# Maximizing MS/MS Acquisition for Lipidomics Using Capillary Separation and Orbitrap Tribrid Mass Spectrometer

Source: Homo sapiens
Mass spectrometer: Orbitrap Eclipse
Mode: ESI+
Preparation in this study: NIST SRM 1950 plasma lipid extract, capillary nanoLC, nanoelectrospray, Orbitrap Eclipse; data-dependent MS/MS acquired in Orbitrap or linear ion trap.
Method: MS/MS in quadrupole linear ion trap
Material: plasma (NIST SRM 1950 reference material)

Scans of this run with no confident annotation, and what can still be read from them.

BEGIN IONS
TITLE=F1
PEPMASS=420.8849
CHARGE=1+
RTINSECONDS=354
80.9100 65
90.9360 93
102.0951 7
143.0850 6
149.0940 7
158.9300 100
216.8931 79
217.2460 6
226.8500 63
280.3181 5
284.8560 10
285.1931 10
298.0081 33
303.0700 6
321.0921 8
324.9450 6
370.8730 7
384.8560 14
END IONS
Reads as inorganic or metal-containing ion. This scan alone may not settle the call.

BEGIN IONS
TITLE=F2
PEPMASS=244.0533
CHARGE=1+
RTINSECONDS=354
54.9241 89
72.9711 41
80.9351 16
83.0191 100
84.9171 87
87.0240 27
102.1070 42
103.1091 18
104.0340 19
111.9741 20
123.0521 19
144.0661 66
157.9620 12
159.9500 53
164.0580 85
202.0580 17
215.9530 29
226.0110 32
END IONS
Formula: undetermined. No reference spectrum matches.

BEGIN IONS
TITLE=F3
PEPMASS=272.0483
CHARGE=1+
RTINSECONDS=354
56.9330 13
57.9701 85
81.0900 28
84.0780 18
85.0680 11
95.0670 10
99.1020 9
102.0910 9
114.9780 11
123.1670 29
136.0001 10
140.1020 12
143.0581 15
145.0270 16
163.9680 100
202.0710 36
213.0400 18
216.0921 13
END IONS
Formula: undetermined. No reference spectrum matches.
